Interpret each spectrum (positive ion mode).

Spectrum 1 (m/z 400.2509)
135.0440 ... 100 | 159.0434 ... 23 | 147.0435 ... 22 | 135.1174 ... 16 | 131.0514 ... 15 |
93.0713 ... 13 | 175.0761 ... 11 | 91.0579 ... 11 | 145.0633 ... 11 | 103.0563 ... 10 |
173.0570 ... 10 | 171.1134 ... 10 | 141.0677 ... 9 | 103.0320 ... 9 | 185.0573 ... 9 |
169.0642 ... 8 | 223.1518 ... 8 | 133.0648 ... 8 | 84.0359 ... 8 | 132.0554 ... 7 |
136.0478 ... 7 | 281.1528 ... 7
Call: Tentative composition C24H34NO4+. Confidence 0.61. Retention 4.1 min.
Peak assignments: 93.0713 = C7H9+; 133.0648 = C9H9O+; 135.0440 = C8H7O2+; 135.1174 = C10H15+; 145.0633 = C10H9O+; 147.0435 = C9H7O2+; 159.0434 = C10H7O2+; 169.0642 = C12H9O+; 175.0761 = C11H11O2+; 281.1528 = C19H21O2+ loss of C5H13NO2

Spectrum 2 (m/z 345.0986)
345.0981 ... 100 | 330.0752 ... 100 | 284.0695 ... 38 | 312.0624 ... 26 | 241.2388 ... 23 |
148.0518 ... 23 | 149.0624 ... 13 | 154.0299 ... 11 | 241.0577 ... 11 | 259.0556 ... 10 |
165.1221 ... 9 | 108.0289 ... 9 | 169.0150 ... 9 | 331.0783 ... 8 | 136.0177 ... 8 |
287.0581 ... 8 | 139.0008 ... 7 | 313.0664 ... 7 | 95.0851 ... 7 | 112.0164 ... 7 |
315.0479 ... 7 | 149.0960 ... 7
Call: C18H17O7+; most likely C18H16O7 as [M+H]+. No structure assigned. Confidence 0.83. Retention 3.1 min.
Peak assignments: 95.0851 = C7H11+; 149.0960 = C10H13O+ loss of C8H4O6; 169.0150 = C7H5O5+ loss of C11H12O2; 287.0581 = C15H11O6+ loss of C3H6O; 315.0479 = C16H11O7+ loss of C2H6; 345.0981 = C18H17O7+ (precursor)
Candidates for C18H16O7 [M+H]+, with the chance of each: Cirsilineol, COc1cc(-c2cc(=O)c3c(O)c(OC)c(OC)cc3o2)ccc1O 7%; Eupatorin, COc1ccc(-c2cc(=O)c3c(O)c(OC)c(OC)cc3o2)cc1O 6%; none of these 87%

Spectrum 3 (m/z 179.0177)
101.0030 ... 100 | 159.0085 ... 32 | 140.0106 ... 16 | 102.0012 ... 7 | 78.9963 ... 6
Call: Tentative composition C4H12NaO2S2+. Confidence 0.70. Retention 0.5 min.
Peak assignments: 101.0030 = C2H6NaOS+ loss of C2H6OS

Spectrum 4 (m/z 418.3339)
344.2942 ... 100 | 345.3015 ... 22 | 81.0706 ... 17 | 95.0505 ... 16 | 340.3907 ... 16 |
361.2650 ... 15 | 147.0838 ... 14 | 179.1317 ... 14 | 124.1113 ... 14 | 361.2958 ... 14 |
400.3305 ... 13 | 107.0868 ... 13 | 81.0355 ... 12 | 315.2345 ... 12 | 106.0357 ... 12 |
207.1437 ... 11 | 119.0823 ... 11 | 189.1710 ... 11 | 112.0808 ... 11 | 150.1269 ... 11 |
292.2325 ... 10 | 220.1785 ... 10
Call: Tentative composition C26H44NO3+. Confidence 0.57. Retention 4.9 min.
Peak assignments: 81.0706 = C6H9+; 95.0505 = C6H7O+; 107.0868 = C8H11+; 124.1113 = C8H14N+; 150.1269 = C10H16N+; 315.2345 = C21H31O2+ loss of C5H13NO; 344.2942 = C23H38NO+ loss of C3H6O2

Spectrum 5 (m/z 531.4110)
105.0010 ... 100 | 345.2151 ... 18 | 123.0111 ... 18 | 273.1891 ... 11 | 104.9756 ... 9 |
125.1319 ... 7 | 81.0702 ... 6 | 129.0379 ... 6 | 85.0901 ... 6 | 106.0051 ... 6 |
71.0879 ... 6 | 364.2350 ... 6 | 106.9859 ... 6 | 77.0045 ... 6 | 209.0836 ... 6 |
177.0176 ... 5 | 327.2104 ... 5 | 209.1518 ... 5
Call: [M+H]+ of C30H58O5S; probably CCCCCCCCCCCCOC(=O)CCSCCC(=O)OCCCCCCC(O)CCCCC or a near isomer. Likely class: Carboxylic acids and derivatives. Confidence 0.85. Retention 5.8 min.
Peak assignments: 77.0045 = C2H5OS+; 81.0702 = C6H9+; 105.0010 = C3H5O2S+; 123.0111 = C3H7O3S+; 125.1319 = C9H17+; 129.0379 = C6H9OS+; 209.0836 = C8H17O4S+; 209.1518 = C13H21O2+; 273.1891 = C15H29O2S+
Candidates for C30H58O5S [M+H]+, with the chance of each: Didodecyl 3,3'-sulphinylbispropionate, CCCCCCCCCCCCOC(=O)CC[S+]([O-])CCC(=O)OCCCCCCCCCCCC 14%; CCCCCCCCCCCCOC(=O)CCSCC(O)C(=O)OCCCCCCCCCCCC 11%; CCCCCCCCCCCCOC(=O)CCSCCC(=O)OCCCCCCCCCCCCO (in silico) 6%; CCCCCCCCCCCCOC(=O)CCSCCC(OCCCCCCCCCCCC)=[O+][O-] 4%; CCCCCCCCCCCCOC(=O)CCSCCC(=O)OCCCCCCC(O)CCCCC 4%; none of these 61%

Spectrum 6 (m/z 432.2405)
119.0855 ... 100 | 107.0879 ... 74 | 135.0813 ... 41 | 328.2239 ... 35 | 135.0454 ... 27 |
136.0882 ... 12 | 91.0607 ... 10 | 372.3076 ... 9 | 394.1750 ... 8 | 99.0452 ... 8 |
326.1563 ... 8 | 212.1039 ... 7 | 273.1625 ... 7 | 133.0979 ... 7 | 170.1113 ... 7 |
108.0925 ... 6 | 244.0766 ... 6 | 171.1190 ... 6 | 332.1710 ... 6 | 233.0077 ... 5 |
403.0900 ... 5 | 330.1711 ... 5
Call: Tentative composition C24H34NO6+. Confidence 0.59. Retention 3.5 min.
Peak assignments: 99.0452 = C5H7O2+; 119.0855 = C9H11+; 135.0454 = C8H7O2+; 135.0813 = C9H11O+; 273.1625 = C21H21+ loss of C3H13NO6; 326.1563 = C16H24NO6+ loss of C8H10; 330.1711 = C19H24NO4+ loss of C5H10O2

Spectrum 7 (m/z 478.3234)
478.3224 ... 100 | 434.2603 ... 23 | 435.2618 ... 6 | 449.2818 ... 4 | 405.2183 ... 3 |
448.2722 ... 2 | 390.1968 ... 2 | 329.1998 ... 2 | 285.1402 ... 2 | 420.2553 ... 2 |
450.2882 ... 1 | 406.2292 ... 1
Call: Tentatively CCN=C1C=CC(=C(c2ccc(N(CC)CC)cc2)c2ccc(N(CC)CC)cc2)c2ccccc21 (C33H39N3, [M+H]+). Confidence 0.53. Retention 4.0 min.
Peak assignments: 285.1402 = C20H17N2+ loss of C13H23N; 329.1998 = C23H25N2+ loss of C10H15N; 406.2292 = C28H28N3+ loss of C5H12; 434.2603 = C30H32N3+ loss of C3H8; 448.2722 = C31H34N3+ loss of C2H6; 450.2882 = C31H36N3+ loss of C2H4; 478.3224 = C33H40N3+ (precursor)
Candidates, with the chance of each: CCN=C1C=CC(=C(c2ccc(N(CC)CC)cc2)c2ccc(N(CC)CC)cc2)c2ccccc21 as [M+H]+ 53%; cascade blue, CCNc1cc(C(=C2C=CC(=[N+](CC)CC)C=C2)c2ccc(N(CC)CC)cc2)cc2ccccc12 as [M]+ 8%; CCN=C1C=C(c2ccc(N(CC)CC)cc2)C(=Cc2ccc(N(CC)CC)cc2)c2ccccc21 as [M+H]+ 6%; none of these 33%

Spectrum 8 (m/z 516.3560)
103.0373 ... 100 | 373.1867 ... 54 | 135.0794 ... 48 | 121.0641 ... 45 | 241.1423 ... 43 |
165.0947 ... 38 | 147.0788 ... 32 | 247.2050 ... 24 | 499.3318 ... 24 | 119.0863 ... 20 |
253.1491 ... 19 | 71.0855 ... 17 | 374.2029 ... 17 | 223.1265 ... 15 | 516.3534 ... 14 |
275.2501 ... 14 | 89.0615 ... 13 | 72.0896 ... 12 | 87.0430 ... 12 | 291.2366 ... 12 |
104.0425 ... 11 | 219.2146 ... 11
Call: [M+NH4]+ of C27H46O8; a weak lead is CCCCCCCCCc1ccc(OCCOCCOCCOCCOCCOCC(=O)O)cc1 or something close to it. This scan alone may not settle the call. Confidence 0.51. Retention 4.1 min.
Peak assignments: 71.0855 = C5H11+; 87.0430 = C4H7O2+; 103.0373 = C4H7O3+; 119.0863 = C9H11+; 121.0641 = C8H9O+; 135.0794 = C9H11O+; 147.0788 = C10H11O+; 241.1423 = C13H21O4+; 247.2050 = C17H27O+; 373.1867 = C18H29O8+ loss of C9H21N; 499.3318 = C27H47O8+ loss of NH3; 516.3534 = C27H50NO8+ (precursor)
Candidates for C27H46O8 [M+NH4]+, with the chance of each: CCCCCCCCCc1ccc(OCCOCCOCCOCCOCCOCC(=O)O)cc1 34%; CCC(C)CCC(CC)c1ccc(OCCOCCOCCOCCOCCOCC(=O)O)cc1 7%; none of these 59%

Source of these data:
Instrument: Maxis II HD Bruker q-TOF
Preparation in this study: Pooled pure compounds per plate column, analysed by LC-ESI-MS/MS on a Maxis II HD Bruker q-TOF in positive mode with one LC method.
This injection: material: 7-hydroxy-3-[(4-methoxyphenyl)methyl]-2,3-dihydrochromen-4-one; run type: standard
Study: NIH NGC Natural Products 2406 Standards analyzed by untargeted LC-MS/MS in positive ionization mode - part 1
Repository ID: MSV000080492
